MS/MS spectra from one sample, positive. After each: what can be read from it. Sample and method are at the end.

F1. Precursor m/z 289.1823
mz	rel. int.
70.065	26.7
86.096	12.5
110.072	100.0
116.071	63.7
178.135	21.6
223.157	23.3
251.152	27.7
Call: Low-mass fragments fit 86.096 C5H12N+, 70.065 C4H8N+. Often a marker: 70.065 (proline immonium); isomers are possible. Observed at 5.0 min.

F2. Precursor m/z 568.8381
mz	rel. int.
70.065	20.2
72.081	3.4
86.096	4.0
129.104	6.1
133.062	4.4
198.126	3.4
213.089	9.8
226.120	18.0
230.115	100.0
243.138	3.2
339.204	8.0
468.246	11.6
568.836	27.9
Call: Low-mass fragments fit 129.104 C6H13N2O+, 70.065 C4H8N+. Often a marker: 70.065 (proline immonium); isomers are possible. Observed at 5.4 min.

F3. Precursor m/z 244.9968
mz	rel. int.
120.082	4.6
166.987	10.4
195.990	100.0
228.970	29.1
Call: Tentative composition C9H10NOS3+. What was isolated is the M+1 isotope of that ion. Observed at 7.8 min.

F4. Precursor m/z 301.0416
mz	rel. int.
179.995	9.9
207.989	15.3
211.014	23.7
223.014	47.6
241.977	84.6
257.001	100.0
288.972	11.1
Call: Likely iron adduct ion: FeC8H21O6S+. Estimated probability 0.65. Observed at 10.9 min.

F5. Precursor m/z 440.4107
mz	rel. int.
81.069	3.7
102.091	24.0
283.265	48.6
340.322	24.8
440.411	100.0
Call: Tentative composition C27H54NO3+. This scan alone may not settle the call. Estimated probability 0.70. Observed at 13.6 min.
Fragment ions: m/z 81.069 C6H9+ | m/z 102.091 C5H12NO+ | m/z 283.265 C18H35O2+ loss of C9H19NO | m/z 340.322 C21H42NO2+ loss of C6H12O | m/z 440.411 precursor

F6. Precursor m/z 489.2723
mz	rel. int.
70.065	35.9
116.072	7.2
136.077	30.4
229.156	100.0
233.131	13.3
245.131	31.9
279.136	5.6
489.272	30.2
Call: [M+H]+ of C25H36N4O6; a weak lead is CC(C)CC(N)C(=O)N1CCCC1C(=O)NC(Cc1ccc(O)cc1)C(=O)N1CCCC1C(=O)O or something close to it. Class: Polypeptides. Estimated probability 0.51. Observed at 4.8 min.
Possible structures for C25H36N4O6 [M+H]+ (probability): CC(C)CC(N)C(=O)N1CCCC1C(=O)NC(Cc1ccc(O)cc1)C(=O)N1CCCC1C(=O)O 11% | none of these 89%
Fragment ions: m/z 70.065 C4H8N+ | m/z 116.072 C5H10NO2+ | m/z 233.131 C18H17+ | m/z 245.131 C19H17+ | m/z 489.272 precursor

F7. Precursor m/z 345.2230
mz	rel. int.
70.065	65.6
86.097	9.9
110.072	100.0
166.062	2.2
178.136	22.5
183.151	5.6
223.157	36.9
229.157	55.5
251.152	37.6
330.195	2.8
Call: Likely magnesium adduct ion: MgC13H34N2O5Na+. Estimated probability 0.51. Observed at 6.0 min.

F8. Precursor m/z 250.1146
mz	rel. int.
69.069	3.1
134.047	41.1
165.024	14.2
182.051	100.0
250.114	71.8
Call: Likely formula C11H15N5S ([M+H]+, ion C11H16N5S+). Observed at 7.2 min.

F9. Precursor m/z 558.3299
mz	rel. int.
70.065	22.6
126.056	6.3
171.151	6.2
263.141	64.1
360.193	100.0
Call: [M+H]+ of C29H43N5O6; probably CC(C)C(N)C(=O)NC(C(=O)N1CCCC1C(=O)N1CCCC1C(=O)NC(Cc1ccccc1)C(=O)O)C(C)C or a near isomer. Class: Polypeptides. Estimated probability 0.78. Observed at 5.5 min.
Possible structures for C29H43N5O6 [M+H]+ (probability): CC(C)C(N)C(=O)NC(C(=O)N1CCCC1C(=O)N1CCCC1C(=O)NC(Cc1ccccc1)C(=O)O)C(C)C 78% | none of these 22%
Fragment ions: m/z 70.065 C4H8N+ | m/z 126.056 C6H8NO2+ | m/z 360.193 C19H26N3O4+ loss of C10H18N2O2

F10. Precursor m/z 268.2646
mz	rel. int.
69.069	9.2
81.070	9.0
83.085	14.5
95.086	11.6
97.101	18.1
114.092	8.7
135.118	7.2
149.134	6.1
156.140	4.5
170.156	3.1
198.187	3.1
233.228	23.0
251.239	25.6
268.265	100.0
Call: Neutral losses: NH3 to 251.239, H2O + NH3 to 233.228. Ranked ion formulas (unconfirmed): C17H34NO+ 0.74. Under C17H34NO+: fragments: 251.239 C17H31O+, 233.228 C17H29+, 156.140 C9H18NO+, 135.118 C10H15+, 114.092 C6H12NO+, 97.101 C7H13+, 95.086 C7H11+, 83.085 C6H11+, 81.070 C6H9+, 69.069 C5H9+. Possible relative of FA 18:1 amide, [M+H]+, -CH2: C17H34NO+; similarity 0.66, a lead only. Observed at 14.2 min.

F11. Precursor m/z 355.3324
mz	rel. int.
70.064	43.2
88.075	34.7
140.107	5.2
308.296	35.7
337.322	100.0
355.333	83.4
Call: Likely formula C21H42N2O2 ([M+H]+, ion C21H43N2O2+). Estimated probability 0.71. Observed at 11.2 min.
Fragment ions: m/z 70.064 C4H8N+ | m/z 88.075 C4H10NO+ | m/z 140.107 C8H14NO+ | m/z 308.296 C20H38NO+ loss of CH5NO | m/z 337.322 C21H41N2O+ loss of H2O | m/z 355.333 precursor

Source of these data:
Organism: Burkholderia cenocepacia
MS platform: impact II
Preparation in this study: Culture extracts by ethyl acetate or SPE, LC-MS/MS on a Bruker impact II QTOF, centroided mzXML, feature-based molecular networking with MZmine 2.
Sample metadata: treatment: untreated control; medium: LB; strain: J21315; extract: ethyl acetate; time: 48 h
Project: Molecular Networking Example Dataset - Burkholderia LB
Keywords: Burkholderia, ornibactin
MassIVE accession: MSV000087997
